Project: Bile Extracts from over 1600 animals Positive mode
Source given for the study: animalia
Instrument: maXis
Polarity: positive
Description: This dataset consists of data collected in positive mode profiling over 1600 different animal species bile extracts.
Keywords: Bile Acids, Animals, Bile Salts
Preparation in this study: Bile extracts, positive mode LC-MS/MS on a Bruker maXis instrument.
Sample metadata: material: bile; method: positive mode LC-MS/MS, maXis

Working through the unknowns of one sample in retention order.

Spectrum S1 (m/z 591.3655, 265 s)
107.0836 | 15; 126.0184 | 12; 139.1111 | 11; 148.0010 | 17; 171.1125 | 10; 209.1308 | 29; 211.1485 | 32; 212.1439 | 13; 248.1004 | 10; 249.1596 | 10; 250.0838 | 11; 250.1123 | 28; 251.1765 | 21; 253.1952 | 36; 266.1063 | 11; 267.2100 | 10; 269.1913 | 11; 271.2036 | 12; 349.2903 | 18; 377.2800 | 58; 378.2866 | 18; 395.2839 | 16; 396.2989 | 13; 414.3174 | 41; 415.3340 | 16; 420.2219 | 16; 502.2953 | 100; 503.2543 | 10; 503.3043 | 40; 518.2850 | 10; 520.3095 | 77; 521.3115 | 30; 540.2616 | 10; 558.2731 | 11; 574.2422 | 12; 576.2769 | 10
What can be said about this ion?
[M+NH4]+ of C29H51NO8S; a weak lead is CC(CCC(O)C(C)C(=O)NCCS(=O)(=O)O)C1CCC2C3C(O)CC4CC(O)CCC4(C)C3CC(O)C12C or something close to it. (p = 0.61).
Peaks: m/z 126.0184 C5H4NO3+; m/z 139.1111 C9H15O+; m/z 171.1125 C8H15N2O2+; m/z 211.1485 C16H19+; m/z 212.1439 C15H18N+; m/z 249.1596 C14H21N2O2+; m/z 250.0838 C16H12NO2+; m/z 250.1123 C13H18N2OS+•; m/z 253.1952 C19H25+; m/z 266.1063 C10H20NO5S+; m/z 267.2100 C20H27+; m/z 269.1913 C16H29OS+; m/z 271.2036 C19H27O+; m/z 349.2903 C23H41S+; m/z 415.3340 C23H47N2O2S+; m/z 502.2953 C29H44NO4S+ (loss of H11NO4); m/z 503.2543 C24H41NO8S+•; m/z 518.2850 C26H46O8S+•; m/z 520.3095 C29H46NO5S+ (loss of H9NO3)
Ranked candidates for C29H51NO8S [M+NH4]+: 24% CC(CCC(O)C(C)C(=O)NCCS(=O)(=O)O)C1CCC2C3C(O)CC4CC(O)CCC4(C)C3CC(O)C12C; 76% other

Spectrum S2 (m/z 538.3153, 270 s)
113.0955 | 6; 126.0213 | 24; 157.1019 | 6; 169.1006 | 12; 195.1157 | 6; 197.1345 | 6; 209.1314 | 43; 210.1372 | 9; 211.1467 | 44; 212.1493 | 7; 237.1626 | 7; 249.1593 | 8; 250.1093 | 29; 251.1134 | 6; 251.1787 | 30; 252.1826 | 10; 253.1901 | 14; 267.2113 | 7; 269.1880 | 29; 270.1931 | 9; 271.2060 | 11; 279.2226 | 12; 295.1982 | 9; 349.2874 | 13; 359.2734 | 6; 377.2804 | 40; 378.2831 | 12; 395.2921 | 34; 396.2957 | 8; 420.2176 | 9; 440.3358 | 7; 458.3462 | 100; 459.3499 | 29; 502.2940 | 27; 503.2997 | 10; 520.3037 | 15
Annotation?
Best ion formula, uncertain: C29H48NO6S+. Likely class: Steroids and steroid derivatives. (p = 0.82).
Peaks: m/z 113.0955 C7H13O+; m/z 126.0213 C2H8NO3S+; m/z 169.1006 C13H13+; m/z 195.1157 C15H15+; m/z 197.1345 C12H21S+; m/z 209.1314 C16H17+; m/z 211.1467 C16H19+; m/z 237.1626 C18H21+; m/z 250.1093 C10H20NO4S+; m/z 251.1787 C19H23+; m/z 269.1880 C19H25O+; m/z 349.2874 C26H37+; m/z 377.2804 C27H37O+; m/z 395.2921 C27H39O2+; m/z 420.2176 C23H34NO4S+; m/z 440.3358 C25H46NO5+ (loss of C4H2OS); m/z 502.2940 C29H44NO4S+ (loss of 2 H2O); m/z 520.3037 C29H46NO5S+ (loss of H2O)

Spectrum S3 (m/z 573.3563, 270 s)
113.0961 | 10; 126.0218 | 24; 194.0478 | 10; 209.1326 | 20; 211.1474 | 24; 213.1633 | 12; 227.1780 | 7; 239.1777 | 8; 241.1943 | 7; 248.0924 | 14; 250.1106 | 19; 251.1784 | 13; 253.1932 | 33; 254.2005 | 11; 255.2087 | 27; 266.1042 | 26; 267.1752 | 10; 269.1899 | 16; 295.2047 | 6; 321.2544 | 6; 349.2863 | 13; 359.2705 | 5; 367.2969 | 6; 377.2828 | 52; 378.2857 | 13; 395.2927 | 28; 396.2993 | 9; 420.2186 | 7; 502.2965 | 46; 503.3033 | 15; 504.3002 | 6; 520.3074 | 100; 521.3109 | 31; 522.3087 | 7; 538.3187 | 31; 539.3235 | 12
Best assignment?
Best ion formula, uncertain: C29H53N2O7S+. This ion alone may not settle the call. (p = 0.64).
Peaks: m/z 113.0961 C7H13O+; m/z 126.0218 C2H8NO3S+; m/z 194.0478 C6H12NO4S+; m/z 209.1326 C16H17+; m/z 211.1474 C16H19+; m/z 213.1633 C16H21+; m/z 227.1780 C17H23+; m/z 239.1777 C18H23+; m/z 241.1943 C18H25+; m/z 250.1106 C10H20NO4S+; m/z 253.1932 C19H25+; m/z 254.2005 C19H26+•; m/z 255.2087 C19H27+; m/z 266.1042 C10H20NO5S+; m/z 267.1752 C16H27OS+; m/z 269.1899 C19H25O+; m/z 367.2969 C26H39O+; m/z 502.2965 C29H44NO4S+ (loss of H9NO3); m/z 503.3033 C26H47O7S+ (loss of C3H6N2); m/z 520.3074 C29H46NO5S+ (loss of 2 H2O + NH3); m/z 538.3187 C29H48NO6S+ (loss of H2O + NH3)

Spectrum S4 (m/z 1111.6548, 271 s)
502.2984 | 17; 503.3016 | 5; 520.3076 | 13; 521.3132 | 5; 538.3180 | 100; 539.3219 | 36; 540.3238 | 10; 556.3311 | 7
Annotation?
Best ion formula, uncertain: C58H99N2O14S2+. This scan alone may not settle the call. Some main peaks are unassigned, so the spectrum may be mixed.

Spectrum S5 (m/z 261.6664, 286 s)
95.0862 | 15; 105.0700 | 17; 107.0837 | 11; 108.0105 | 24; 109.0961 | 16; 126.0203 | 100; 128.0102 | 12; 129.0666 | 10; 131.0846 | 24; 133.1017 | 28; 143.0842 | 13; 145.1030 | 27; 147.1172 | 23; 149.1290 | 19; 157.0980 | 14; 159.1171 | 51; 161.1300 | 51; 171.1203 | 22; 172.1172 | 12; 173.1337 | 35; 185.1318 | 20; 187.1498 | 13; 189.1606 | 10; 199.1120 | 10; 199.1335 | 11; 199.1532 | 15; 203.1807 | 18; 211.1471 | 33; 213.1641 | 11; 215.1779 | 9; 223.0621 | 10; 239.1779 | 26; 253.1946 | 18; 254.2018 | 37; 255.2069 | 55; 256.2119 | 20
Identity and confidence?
Formula: undetermined. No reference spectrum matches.

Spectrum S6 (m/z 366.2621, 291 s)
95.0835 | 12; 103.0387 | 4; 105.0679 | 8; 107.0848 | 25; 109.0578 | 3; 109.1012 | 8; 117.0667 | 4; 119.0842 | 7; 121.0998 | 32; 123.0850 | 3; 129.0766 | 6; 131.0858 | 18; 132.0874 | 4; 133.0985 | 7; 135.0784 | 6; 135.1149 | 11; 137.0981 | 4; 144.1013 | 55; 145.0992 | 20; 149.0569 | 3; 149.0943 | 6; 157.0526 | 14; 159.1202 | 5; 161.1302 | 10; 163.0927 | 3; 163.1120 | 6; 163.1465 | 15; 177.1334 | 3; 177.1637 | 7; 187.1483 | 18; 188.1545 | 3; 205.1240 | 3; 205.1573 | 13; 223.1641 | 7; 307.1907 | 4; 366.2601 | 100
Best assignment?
A weak lead: CAR 14:3, C21H35NO4, [M+H]+. (p = 0.67).
Peaks: m/z 103.0387 C4H7O3+; m/z 107.0848 C8H11+; m/z 109.1012 C8H13+; m/z 119.0842 C9H11+; m/z 121.0998 C9H13+; m/z 131.0858 C10H11+; m/z 144.1013 C7H14NO2+; m/z 149.0943 C10H13O+; m/z 157.0526 C10H7NO+•; m/z 163.1120 C11H15O+; m/z 163.1465 C12H19+; m/z 177.1637 C13H21+; m/z 187.1483 C14H19+; m/z 205.1573 C14H21O+; m/z 307.1907 C18H27O4+ (loss of C3H9N); m/z 366.2601 precursor

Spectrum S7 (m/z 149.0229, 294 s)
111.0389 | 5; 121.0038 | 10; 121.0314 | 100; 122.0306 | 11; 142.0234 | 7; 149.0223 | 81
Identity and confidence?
Composition C8H5O3+; not identified further. Possibly formed in the source.

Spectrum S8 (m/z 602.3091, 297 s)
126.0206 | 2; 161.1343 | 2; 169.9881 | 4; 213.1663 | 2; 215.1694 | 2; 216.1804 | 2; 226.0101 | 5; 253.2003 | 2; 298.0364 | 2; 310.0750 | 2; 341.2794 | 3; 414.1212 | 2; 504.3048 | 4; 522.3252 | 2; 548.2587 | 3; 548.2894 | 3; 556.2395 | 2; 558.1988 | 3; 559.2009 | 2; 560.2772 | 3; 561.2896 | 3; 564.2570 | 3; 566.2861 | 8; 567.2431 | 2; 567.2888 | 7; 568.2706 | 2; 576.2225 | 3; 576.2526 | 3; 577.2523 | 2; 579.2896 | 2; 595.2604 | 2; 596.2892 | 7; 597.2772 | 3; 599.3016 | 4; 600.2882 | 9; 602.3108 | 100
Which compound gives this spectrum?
Precursor loses 2 H2O to 566.2861. Formula: undetermined. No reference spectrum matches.
